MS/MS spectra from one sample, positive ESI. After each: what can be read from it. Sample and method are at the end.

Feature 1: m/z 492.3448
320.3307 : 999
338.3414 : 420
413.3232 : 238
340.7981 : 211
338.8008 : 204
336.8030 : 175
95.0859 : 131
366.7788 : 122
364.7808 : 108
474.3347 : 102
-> Ion formula C25H51NO6P+; adduct and structure open. It comes off at 3242 s.

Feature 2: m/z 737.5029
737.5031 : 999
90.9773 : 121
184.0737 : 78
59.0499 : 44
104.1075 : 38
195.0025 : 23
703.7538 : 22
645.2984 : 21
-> Low-mass fragments fit 104.1075 C5H14NO+, 59.0499 C3H7O+. Possible markers: 104.1075 (choline). Formula: undetermined. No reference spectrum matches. It comes off at 3242 s.

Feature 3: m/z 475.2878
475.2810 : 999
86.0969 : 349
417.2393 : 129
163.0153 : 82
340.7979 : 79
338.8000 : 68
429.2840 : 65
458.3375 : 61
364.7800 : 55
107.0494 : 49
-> Losses from the precursor: CH2O2 to 429.2840. Low-mass fragments fit 107.0494 C7H7O+, 86.0969 C5H12N+. Formula: undetermined. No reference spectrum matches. It comes off at 3242 s.

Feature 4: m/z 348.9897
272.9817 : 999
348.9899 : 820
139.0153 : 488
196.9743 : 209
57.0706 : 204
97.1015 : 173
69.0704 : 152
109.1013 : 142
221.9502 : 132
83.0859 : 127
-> Ion formula C9H18Cl3NaO4P+; adduct and structure open. It comes off at 3242 s.

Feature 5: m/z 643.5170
500.4825 : 999 [C34H62NO+]
262.2527 : 542 [C18H32N+]
518.4929 : 257 [C34H64NO2+]
280.2629 : 171
501.4853 : 159
81.0703 : 78 [C6H9+]
95.0858 : 71 [C7H11+]
67.0549 : 55 [C5H7+]
59.0498 : 51 [C3H7O+]
109.1015 : 48 [C8H13+]
-> [M+H]+ of C36H71N2O5P; a weak lead is CCCCCCCCCC=CCCC=CC(O)C(COP(=O)(O)CCN)NC(=O)CCCCCCCCCCCCCCC or something close to it. It comes off at 3243 s.
Candidates for C36H71N2O5P [M+H]+, with the chance of each: 38% CCCCCCCCCC=CCCC=CC(O)C(COP(=O)(O)CCN)NC(=O)CCCCCCCCCCCCCCC; 62% not listed

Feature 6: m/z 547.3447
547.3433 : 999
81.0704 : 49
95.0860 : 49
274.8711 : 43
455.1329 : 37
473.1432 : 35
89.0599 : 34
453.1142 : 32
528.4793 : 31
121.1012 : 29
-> Low-mass fragments fit 121.1012 C9H13+, 95.0860 C7H11+, 89.0599 C4H9O2+, 81.0704 C6H9+. Possible markers: 89.0599 (polyethylene glycol unit). Formula: undetermined. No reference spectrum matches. It comes off at 3238 s.

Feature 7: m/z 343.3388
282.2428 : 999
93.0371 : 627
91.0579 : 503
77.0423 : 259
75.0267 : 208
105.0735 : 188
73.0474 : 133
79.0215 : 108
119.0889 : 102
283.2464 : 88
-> Formula: undetermined. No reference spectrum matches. It comes off at 3244 s.

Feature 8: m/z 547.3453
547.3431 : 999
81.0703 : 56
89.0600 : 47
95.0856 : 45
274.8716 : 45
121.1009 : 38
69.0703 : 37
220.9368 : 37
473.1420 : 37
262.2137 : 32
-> Low-mass fragments fit 121.1009 C9H13+, 95.0856 C7H11+, 89.0600 C4H9O2+, 81.0703 C6H9+, 69.0703 C5H9+. Possible markers: 89.0600 (polyethylene glycol unit). Formula: undetermined. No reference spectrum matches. It comes off at 3244 s.

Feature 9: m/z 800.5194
617.4524 : 999 [C32H67NaO7P+]
146.9817 : 912 [C2H5NaO4P+]
86.0968 : 415 [C5H12N+]
67.0113 : 278
184.0735 : 151
618.4577 : 76
90.9768 : 64
335.2581 : 57 [C21H35O3+]
121.1011 : 46 [C9H13+]
596.4718 : 41
-> C44H76NNaO8P+; most likely C44H76NO8P as [M+Na]+. No structure assigned. It comes off at 3240 s.

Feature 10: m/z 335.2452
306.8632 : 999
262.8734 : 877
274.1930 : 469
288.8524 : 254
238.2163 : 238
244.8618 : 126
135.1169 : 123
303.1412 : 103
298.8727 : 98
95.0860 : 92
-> Low-mass fragments fit 135.1169 C10H15+, 95.0860 C7H11+. Formula: undetermined. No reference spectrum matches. It comes off at 3240 s.

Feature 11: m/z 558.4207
59.0499 : 999 [C3H7O+]
117.0912 : 366 [C6H13O2+]
362.7818 : 97
57.0342 : 94 [C3H5O+]
89.0601 : 45 [C4H9O2+]
133.0859 : 38
364.7802 : 38
115.0757 : 35
222.9342 : 34
336.8026 : 32
-> [M+NH4]+ of C27H56O10; best candidate, uncertain: PPG (9), CC(O)COC(C)COC(C)COC(C)COC(C)COC(C)COC(C)COC(C)COC(C)CO. Class: Organooxygen compounds. It comes off at 3245 s.
Candidates for C27H56O10 [M+NH4]+, with the chance of each: 57% PPG (9), CC(O)COC(C)COC(C)COC(C)COC(C)COC(C)COC(C)COC(C)COC(C)CO; 43% not listed

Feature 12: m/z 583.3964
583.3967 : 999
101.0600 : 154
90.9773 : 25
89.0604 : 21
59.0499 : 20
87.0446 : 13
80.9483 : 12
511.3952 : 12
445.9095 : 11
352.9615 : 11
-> Low-mass fragments fit 101.0600 C5H9O2+, 89.0604 C4H9O2+, 87.0446 C4H7O2+, 59.0499 C3H7O+. Formula: undetermined. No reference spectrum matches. It comes off at 3239 s.

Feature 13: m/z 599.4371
59.0499 : 999 [C3H7O+]
101.0599 : 269 [C5H9O2+]
117.0911 : 202 [C6H13O2+]
90.9771 : 132
599.4328 : 128 [precursor]
57.0342 : 61 [C3H5O+]
453.6750 : 44
89.0601 : 38
81.0704 : 35
87.0446 : 32
-> [M+H]+ of C30H62O11; a weak lead is CC(O)COC(C)COC(C)COC(C)COC(C)COCC(C)OCC(C)OCC(C)OCC(C)OCC(C)O or something close to it. Class: Organooxygen compounds. It comes off at 3247 s.
Candidates for C30H62O11 [M+H]+, with the chance of each: 30% PPG (10), CC(O)COC(C)COC(C)COC(C)COC(C)COC(C)COC(C)COC(C)COC(C)COC(C)CO; 13% CC(O)COC(C)COC(C)COC(C)COC(C)COCC(C)OCC(C)OCC(C)OCC(C)OCC(C)O; 57% not listed

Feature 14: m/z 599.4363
59.0499 : 999 [C3H7O+]
101.0601 : 236 [C5H9O2+]
90.9771 : 195
117.0913 : 192 [C6H13O2+]
57.0344 : 71 [C3H5O+]
89.0602 : 49 [C4H9O2+]
139.0153 : 45
60.0535 : 40
81.0706 : 38
460.8666 : 37
-> [M+H]+ of C30H62O11; a weak lead is CC(O)COC(C)COC(C)COC(C)COC(C)COCC(C)OCC(C)OCC(C)OCC(C)OCC(C)O or something close to it. Class: Organooxygen compounds. It comes off at 3239 s.
Candidates for C30H62O11 [M+H]+, with the chance of each: 30% PPG (10), CC(O)COC(C)COC(C)COC(C)COC(C)COC(C)COC(C)COC(C)COC(C)COC(C)CO; 13% CC(O)COC(C)COC(C)COC(C)COC(C)COCC(C)OCC(C)OCC(C)OCC(C)OCC(C)O; 57% not listed

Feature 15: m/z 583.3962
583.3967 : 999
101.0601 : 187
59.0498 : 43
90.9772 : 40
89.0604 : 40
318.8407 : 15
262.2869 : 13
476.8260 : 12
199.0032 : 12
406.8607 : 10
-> Tentative formulas, best first: C29H60O9P+ (score 0.57, explains 53%). The first would be C29H59O9P as [M+H]+. Under C29H60O9P+: peaks explained: 101.0601 C5H9O2+, 89.0604 C4H9O2+, 59.0498 C3H7O+. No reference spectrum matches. It comes off at 3245 s.

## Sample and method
Organism: Bathymodiolus puteoserpentis
Mass spectrometer: Q Exactive
Preparation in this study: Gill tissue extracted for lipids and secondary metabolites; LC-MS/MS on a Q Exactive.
This injection: material: gill tissue
Dataset: Bathymodiolus comp
MassIVE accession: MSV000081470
